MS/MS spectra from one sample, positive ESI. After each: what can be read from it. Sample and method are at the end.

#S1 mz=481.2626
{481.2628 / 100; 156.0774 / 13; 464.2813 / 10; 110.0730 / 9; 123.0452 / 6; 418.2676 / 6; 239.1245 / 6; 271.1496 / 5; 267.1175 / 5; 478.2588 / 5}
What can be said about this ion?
Fragments with one fitting formula: 123.0452 C7H7O2+. No formula scored well. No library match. It comes off at 3.2 min.

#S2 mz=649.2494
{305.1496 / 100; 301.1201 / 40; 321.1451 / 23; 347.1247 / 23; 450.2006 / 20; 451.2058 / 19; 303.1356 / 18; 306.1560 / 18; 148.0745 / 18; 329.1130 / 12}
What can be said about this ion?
No formula scored well. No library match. It comes off at 3.5 min.

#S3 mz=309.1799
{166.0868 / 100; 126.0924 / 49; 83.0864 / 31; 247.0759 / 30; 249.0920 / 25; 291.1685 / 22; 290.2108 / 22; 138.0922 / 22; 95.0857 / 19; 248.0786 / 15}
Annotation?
Fragments with one fitting formula: 138.0922 C8H12NO+, 126.0924 C7H12NO+, 95.0857 C7H11+, 83.0864 C6H11+. Candidate ion formulas, none certain: C16H25N2O4+ (score 0.41, explains 43%). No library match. It comes off at 3.7 min.

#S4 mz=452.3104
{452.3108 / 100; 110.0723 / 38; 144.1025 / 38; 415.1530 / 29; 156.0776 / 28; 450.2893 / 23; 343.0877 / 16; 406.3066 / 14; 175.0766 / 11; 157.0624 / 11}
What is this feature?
Neutral losses: CH2O2 to 406.3066. Fragments with one fitting formula: 144.1025 C7H14NO2+. No formula scored well. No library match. It comes off at 4.4 min.

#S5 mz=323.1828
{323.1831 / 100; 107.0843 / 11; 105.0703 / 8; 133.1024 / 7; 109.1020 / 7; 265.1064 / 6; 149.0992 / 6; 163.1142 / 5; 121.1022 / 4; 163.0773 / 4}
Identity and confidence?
Fragments with one fitting formula: 133.1024 C10H13+, 121.1022 C9H13+, 109.1020 C8H13+, 105.0703 C8H9+. No formula scored well. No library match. It comes off at 4.9 min.

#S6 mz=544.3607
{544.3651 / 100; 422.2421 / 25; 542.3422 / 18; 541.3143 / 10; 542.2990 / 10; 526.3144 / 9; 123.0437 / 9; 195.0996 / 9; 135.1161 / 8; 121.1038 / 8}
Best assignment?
No formula scored well. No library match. It comes off at 5.3 min.

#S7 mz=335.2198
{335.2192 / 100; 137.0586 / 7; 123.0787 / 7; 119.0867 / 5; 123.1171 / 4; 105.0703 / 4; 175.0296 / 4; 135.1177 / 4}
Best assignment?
C18H32NaO4+; most likely C18H32O4 as [M+Na]+. No structure assigned. Confidence 0.74. It comes off at 5.7 min.
Peaks:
m/z 105.0703 C8H9+
m/z 119.0867 C9H11+
m/z 123.0787 C6H12NaO+
m/z 123.1171 C9H15+
m/z 135.1177 C10H15+
m/z 137.0586 C6H10NaO2+
m/z 335.2192 precursor

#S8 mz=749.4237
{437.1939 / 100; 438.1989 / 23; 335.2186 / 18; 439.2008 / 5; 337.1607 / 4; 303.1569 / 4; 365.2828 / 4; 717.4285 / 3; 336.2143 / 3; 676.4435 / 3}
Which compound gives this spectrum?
Candidate ion formulas, none certain: C39H61N2O12+ (score 0.11, explains 90%). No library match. It comes off at 5.9 min.

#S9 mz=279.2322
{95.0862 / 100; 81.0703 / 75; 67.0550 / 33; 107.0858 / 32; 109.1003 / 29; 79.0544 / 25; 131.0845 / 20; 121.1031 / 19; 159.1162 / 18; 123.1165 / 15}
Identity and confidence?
Probably FA 18:3, C18H30O2, as [M+H]+. Confidence 0.80. It comes off at 6.5 min.
Peaks:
m/z 67.0550 C5H7+
m/z 79.0544 C6H7+
m/z 81.0703 C6H9+
m/z 95.0862 C7H11+
m/z 107.0858 C8H11+
m/z 123.1165 C9H15+

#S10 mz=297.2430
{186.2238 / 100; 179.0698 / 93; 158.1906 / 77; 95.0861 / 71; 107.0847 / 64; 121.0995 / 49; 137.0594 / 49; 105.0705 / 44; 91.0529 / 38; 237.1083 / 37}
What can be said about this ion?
Ion formula C18H33O3+; adduct and structure open. Some main peaks are unassigned, so the spectrum may be mixed. It comes off at 6.9 min.

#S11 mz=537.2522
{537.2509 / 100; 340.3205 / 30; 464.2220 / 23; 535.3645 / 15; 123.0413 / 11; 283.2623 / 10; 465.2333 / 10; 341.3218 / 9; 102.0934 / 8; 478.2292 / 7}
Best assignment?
Best ion formula, uncertain: C32H33N4O4+. A better scan would help confirm this. It comes off at 7.5 min.

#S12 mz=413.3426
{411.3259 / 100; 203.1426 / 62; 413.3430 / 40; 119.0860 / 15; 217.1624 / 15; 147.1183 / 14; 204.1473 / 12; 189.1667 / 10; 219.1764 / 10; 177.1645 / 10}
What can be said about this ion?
C28H45O2+; most likely C28H44O2 as [M+H]+. No structure assigned. It comes off at 7.6 min.

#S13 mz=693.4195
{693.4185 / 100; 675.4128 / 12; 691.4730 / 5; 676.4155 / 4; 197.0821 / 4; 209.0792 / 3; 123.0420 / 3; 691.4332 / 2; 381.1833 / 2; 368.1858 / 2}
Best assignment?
Best ion formula, uncertain: C36H62NaO11+. Confidence 0.86. It comes off at 8.3 min.
Peaks:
m/z 123.0420 C5H8NaO2+
m/z 197.0821 C10H13O4+
m/z 209.0792 C9H14NaO4+
m/z 368.1858 C19H28O7+•
m/z 675.4128 C36H60NaO10+ loss of H2O
m/z 693.4185 precursor

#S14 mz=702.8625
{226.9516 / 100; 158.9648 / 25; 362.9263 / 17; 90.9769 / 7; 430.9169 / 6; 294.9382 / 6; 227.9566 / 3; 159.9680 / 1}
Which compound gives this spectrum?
Probably not a sample metabolite as such: salt cluster ion, C7H14O21P2Na9+. A better scan would help confirm this. Confidence 0.77. It comes off at 12.2 min.

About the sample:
Source: Ceratotherium simum simum
Mass spectrometer: maXis
Preparation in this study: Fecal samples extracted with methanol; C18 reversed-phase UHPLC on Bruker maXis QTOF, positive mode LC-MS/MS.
Extract: methanol
Method: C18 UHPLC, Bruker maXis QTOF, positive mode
Material: feces
Data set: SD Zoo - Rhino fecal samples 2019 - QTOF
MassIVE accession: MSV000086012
